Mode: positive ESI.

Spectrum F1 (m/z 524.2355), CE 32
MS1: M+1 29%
70.065|0.14 [C4H8N+] / 72.081|0.28 [C4H10N+] / 84.045|0.16 [C4H6NO+] / 84.081|0.15 [C5H10N+] / 86.096|0.05 [C5H12N+] / 101.071|0.06 [C4H9N2O+]
102.055|0.04 / 110.071|0.16 [C5H8N3+] / 117.102|0.05 [C5H13N2O+] / 119.049|0.04 / 127.086|0.04 [C6H11N2O+] / 129.102|0.18 [C6H13N2O+]
130.050|0.28 [C5H8NO3+] / 136.076|1.00 [C8H10NO+] / 141.067|0.05 [C6H9N2O2+] / 142.087|0.04 / 147.077|0.59 [C5H11N2O3+] / 159.077|0.07 [C6H11N2O3+]
187.108|0.38 [C8H15N2O3+] / 211.108|0.04 / 215.103|0.17 [C9H15N2O4+] / 228.133|0.06 / 276.089|0.05 [C15H10N5O+] / 293.114|0.07 [C14H17N2O5+]
310.140|0.62 [C14H20N3O5+] / 410.220|0.04 / 477.242|0.04 / 515.758|0.05
Annotation?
Tentative composition C23H34N5O9+. Eluted at 261 s.

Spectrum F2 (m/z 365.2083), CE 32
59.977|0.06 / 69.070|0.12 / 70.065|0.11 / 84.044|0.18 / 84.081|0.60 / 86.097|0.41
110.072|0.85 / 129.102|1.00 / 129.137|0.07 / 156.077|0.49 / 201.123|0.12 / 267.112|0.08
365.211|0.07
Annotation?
Small ions: 156.077 C6H10N3O2+, 129.102 C6H13N2O+, 110.072 C5H8N3+, 86.097 C5H12N+, 84.081 C5H10N+, 84.044 C4H6NO+, 70.065 C4H8N+, 69.070 C5H9+. Commonly read as 110.072 (histidine immonium), 86.097 (leucine or isoleucine immonium), 84.081 (lysine or pipecolate immonium), though other structures fit. The spectrum may be mixed. Eluted at 245 s.

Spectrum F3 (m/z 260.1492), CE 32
55.935|0.05 / 69.070|0.05 [C5H9+] / 84.081|0.31 [C5H10N+] / 86.096|0.09 [C5H12N+] / 112.112|0.31 [C7H14N+] / 128.071|0.46 [C6H10NO2+]
140.071|0.10 [C7H10NO2+] / 145.074|0.04 / 174.971|0.05 / 183.912|0.32 / 196.133|0.32 [C11H18NO2+] / 203.938|0.09
205.125|0.04 / 213.161|0.07 / 213.922|0.13 / 214.143|1.00 [C11H20NO3+] / 219.871|0.05 / 227.937|0.20
242.138|0.07 / 251.197|0.09 / 260.149|0.69 [precursor]
Annotation?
Likely formula C12H21NO5 ([M+H]+, ion C12H22NO5+). Class: Carboxylic acids and derivatives. The spectrum may be mixed. Eluted at 249 s.

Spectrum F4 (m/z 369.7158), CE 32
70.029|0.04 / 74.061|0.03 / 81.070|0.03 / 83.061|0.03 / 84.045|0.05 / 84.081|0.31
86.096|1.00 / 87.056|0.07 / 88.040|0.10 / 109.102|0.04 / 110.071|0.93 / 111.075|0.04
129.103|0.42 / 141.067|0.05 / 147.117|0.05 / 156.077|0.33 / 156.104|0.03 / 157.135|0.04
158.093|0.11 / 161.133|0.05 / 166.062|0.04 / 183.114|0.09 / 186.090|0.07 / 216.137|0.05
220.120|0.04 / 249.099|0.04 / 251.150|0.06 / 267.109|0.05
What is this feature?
Small ions: 158.093 C6H12N3O2+, 147.117 C11H15+, 129.103 C6H13N2O+, 110.071 C5H8N3+, 88.040 C3H6NO2+, 87.056 C3H7N2O+, 86.096 C5H12N+, 84.081 C5H10N+. Commonly read as 110.071 (histidine immonium), 86.096 (leucine or isoleucine immonium), 84.081 (lysine or pipecolate immonium), though other structures fit. The spectrum may be mixed. Eluted at 246 s.

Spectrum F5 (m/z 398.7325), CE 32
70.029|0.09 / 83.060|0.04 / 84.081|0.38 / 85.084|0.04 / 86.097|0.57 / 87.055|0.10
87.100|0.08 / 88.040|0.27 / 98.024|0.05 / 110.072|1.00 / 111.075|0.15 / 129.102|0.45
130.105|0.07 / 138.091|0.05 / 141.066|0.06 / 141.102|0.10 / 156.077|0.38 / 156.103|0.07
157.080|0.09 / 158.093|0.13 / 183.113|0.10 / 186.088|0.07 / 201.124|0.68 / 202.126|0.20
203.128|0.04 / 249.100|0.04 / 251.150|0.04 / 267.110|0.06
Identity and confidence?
Small ions: 158.093 C6H12N3O2+, 156.077 C6H10N3O2+, 141.102 C7H13N2O+, 141.066 C6H9N2O2+, 129.102 C6H13N2O+, 110.072 C5H8N3+, 88.040 C3H6NO2+, 87.055 C3H7N2O+, 86.097 C5H12N+, 84.081 C5H10N+, 70.029 C3H4NO+. Commonly read as 110.072 (histidine immonium), 86.097 (leucine or isoleucine immonium), 84.081 (lysine or pipecolate immonium), though other structures fit. Eluted at 245 s.

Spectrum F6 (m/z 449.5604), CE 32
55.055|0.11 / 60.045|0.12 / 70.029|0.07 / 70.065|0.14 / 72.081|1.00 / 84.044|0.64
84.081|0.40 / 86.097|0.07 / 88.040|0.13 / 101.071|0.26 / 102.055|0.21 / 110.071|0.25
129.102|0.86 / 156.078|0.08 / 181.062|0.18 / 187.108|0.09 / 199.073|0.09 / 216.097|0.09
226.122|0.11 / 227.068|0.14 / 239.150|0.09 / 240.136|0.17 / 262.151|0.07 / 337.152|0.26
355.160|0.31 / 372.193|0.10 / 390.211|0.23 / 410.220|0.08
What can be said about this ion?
Small ions: 129.102 C6H13N2O+, 110.071 C5H8N3+, 102.055 C4H8NO2+, 101.071 C4H9N2O+, 88.040 C3H6NO2+, 86.097 C5H12N+, 84.081 C5H10N+, 84.044 C4H6NO+, 72.081 C4H10N+, 70.065 C4H8N+, 70.029 C3H4NO+, 60.045 C2H6NO+, 55.055 C4H7+. Commonly read as 110.071 (histidine immonium), 84.081 (lysine or pipecolate immonium), 84.044 (glutamate or glutamine fragment), though other structures fit. The spectrum may be mixed. Eluted at 246 s.

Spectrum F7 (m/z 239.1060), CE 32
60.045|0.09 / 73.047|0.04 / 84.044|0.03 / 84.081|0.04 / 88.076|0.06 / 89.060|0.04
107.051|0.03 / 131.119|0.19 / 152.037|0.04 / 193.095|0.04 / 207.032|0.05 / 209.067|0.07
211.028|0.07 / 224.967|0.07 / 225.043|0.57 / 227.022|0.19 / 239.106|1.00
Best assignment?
Tentative composition C8H19N2O4S+. The spectrum may be mixed. Eluted at 258 s.

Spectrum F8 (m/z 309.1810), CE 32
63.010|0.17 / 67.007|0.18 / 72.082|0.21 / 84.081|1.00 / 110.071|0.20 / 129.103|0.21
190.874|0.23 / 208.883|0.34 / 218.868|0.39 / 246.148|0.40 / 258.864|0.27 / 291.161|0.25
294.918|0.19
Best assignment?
Small ions: 110.071 C5H8N3+, 84.081 C5H10N+. Commonly read as 110.071 (histidine immonium), 84.081 (lysine or pipecolate immonium), though other structures fit. The spectrum may be mixed. Eluted at 247 s.

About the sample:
Organism: Homo sapiens
Acquired on: Thermo Q Exactive HF-X Orbitrap
Study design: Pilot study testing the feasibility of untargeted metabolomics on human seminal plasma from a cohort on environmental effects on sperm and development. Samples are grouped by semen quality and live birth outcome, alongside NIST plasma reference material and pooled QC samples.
Material: seminal plasma
Birth outcome: Not-live birth
Clinical group: normal semen quality
Sample: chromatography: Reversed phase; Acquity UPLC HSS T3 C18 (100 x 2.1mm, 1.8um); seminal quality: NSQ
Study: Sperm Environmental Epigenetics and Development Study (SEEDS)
